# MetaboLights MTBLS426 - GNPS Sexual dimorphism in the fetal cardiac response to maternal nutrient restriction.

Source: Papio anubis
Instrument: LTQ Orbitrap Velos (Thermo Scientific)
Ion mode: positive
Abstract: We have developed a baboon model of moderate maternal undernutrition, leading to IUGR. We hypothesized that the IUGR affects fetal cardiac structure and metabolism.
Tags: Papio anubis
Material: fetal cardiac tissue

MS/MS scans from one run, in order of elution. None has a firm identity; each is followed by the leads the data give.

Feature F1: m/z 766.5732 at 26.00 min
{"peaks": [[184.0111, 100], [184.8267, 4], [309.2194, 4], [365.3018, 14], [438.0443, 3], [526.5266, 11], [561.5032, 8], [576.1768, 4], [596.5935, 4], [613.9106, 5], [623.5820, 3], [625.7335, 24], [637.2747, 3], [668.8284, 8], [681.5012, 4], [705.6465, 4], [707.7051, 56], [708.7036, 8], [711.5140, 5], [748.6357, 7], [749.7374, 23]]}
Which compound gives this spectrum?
Best ion formula, uncertain: C44H81NO7P+. Much of the strong signal is not assigned to this ion.

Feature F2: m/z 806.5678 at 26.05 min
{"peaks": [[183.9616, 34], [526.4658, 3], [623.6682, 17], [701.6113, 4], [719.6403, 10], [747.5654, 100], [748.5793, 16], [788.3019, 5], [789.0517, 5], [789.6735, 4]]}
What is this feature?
Best ion formula, uncertain: C46H81NO8P+. Confidence 0.58.

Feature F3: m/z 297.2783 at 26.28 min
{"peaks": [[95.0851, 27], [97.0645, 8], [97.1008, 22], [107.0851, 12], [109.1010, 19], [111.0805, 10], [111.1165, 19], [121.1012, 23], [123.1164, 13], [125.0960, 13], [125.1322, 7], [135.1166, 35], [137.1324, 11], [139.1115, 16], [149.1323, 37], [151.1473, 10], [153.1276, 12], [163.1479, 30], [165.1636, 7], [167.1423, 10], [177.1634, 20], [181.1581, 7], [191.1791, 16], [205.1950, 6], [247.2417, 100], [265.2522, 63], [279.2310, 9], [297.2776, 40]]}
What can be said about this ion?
Losses from the precursor: CH4O to 265.2522. C19H37O2+; most likely C19H36O2 as [M+H]+. No structure assigned. Class: Fatty Acyls. Confidence 0.82.

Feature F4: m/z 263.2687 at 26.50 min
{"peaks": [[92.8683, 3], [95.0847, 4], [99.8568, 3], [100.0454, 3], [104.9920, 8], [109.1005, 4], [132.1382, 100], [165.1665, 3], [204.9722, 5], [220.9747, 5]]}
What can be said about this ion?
Best ion formula, uncertain: C14H35N2O2+. Confidence 0.74.

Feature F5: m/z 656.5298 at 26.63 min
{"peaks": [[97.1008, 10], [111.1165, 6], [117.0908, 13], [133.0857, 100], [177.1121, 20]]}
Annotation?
Tentatively CCCCCCCCCCCCCCCCOCCOCCOCCOCCOCCOCCOCCOCCOCCO or a related isomer (C34H70O10, [M+NH4]+). Class: Organooxygen compounds. Confidence 0.62.
Ranked candidates for C34H70O10 [M+NH4]+: CCCCCCCCCCCCCCCCOCCOCCOCCOCCOCCOCCOCCOCCOCCO (0.62); not listed (0.38)

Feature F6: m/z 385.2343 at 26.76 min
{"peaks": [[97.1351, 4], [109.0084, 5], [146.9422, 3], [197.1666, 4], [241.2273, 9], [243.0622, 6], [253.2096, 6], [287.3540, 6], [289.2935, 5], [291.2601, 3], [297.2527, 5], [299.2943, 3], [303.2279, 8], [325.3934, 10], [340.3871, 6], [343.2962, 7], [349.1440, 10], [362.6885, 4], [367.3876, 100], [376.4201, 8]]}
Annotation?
Best ion formula, uncertain: C22H34NaO4+. This ion alone may not settle the call. Much of the strong signal is not assigned to this ion.

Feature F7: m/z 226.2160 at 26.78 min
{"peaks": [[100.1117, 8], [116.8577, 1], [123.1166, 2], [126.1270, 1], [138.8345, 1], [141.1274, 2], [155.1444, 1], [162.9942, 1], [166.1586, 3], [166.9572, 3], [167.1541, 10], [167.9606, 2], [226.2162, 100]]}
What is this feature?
Best ion formula, uncertain: C14H28NO+. This spectrum alone may not be enough to confirm it. Confidence 0.84.

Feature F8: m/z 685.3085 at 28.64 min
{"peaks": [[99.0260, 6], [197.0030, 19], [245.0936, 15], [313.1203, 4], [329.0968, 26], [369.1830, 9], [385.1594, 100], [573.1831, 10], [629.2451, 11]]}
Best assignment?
Losses from the precursor: C4H8 to 629.2451. Candidate ion formulas, none certain: C37H46N2NaO9+ 0.09.

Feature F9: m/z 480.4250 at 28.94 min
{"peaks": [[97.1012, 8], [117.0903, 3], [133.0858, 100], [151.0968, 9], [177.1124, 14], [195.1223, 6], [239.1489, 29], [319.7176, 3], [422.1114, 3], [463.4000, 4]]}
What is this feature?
Tentatively 2-[2-[2-[2-(2-hexadecoxyethoxy)ethoxy]ethoxy]ethoxy]ethanol, CCCCCCCCCCCCCCCCOCCOCCOCCOCCOCCO or a related isomer (C26H54O6, [M+NH4]+). Confidence 0.52.
Ranked candidates for C26H54O6 [M+NH4]+: 2-[2-[2-[2-(2-hexadecoxyethoxy)ethoxy]ethoxy]ethoxy]ethanol, CCCCCCCCCCCCCCCCOCCOCCOCCOCCOCCO (0.52); not listed (0.48)

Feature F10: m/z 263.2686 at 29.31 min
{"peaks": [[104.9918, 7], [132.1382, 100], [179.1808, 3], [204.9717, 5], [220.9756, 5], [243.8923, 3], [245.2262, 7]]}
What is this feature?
Best ion formula, uncertain: C14H35N2O2+. Confidence 0.74.

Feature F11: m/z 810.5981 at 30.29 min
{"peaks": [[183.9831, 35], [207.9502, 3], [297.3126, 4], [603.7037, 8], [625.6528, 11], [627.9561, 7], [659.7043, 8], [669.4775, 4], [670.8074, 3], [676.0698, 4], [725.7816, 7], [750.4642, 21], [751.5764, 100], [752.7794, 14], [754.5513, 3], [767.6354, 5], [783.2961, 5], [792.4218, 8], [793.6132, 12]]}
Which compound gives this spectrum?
Best ion formula, uncertain: C46H85NO8P+. Much of the strong signal is not assigned to this ion.

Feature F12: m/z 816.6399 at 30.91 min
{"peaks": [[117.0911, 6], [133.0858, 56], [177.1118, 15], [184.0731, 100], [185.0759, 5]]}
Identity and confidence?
Low-mass fragments fit 133.0858 C6H13O3+, 117.0911 C6H13O2+.

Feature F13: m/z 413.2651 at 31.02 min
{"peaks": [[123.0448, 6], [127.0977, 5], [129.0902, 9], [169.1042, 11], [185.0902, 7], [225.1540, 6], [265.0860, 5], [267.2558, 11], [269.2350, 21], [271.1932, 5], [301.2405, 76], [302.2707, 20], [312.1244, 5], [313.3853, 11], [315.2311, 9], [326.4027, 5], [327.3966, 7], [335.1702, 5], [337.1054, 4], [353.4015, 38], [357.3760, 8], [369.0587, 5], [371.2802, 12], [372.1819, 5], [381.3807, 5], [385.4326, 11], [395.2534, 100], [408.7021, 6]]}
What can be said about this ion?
Losses from the precursor: H2O to 395.2534. Fragments: 395.2534 C24H36NaO3+, 315.2311 C21H31O2+, 129.0902 C7H13O2+. Best ion formula, uncertain: C24H38NaO4+. Much of the strong signal is not assigned to this ion.

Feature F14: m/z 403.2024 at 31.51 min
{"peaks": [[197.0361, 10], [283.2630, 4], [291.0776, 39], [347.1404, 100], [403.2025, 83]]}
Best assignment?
Losses from the precursor: C4H8 to 347.1404. Fragments: 347.1404 C19H24O4P+, 291.0776 C15H16O4P+. Best ion formula, uncertain: C23H32O4P+. Confidence 0.60.
Ranked candidates for C23H31O4P [M+H]+: Cc1cc2c(c(C(C)(C)C)c1)OP(=O)(O)Oc1c(cc(C)cc1C(C)(C)C)C2 (0.31); not listed (0.69)

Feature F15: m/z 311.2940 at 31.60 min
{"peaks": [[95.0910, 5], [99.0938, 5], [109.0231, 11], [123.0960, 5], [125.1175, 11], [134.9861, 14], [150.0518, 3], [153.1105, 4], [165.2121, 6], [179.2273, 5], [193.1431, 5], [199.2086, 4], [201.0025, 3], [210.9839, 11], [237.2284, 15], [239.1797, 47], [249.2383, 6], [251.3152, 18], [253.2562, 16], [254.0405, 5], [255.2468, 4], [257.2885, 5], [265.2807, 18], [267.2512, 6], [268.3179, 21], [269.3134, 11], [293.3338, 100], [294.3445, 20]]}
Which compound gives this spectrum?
Best ion formula, uncertain: C20H39O2+. Much of the strong signal is not assigned to this ion.
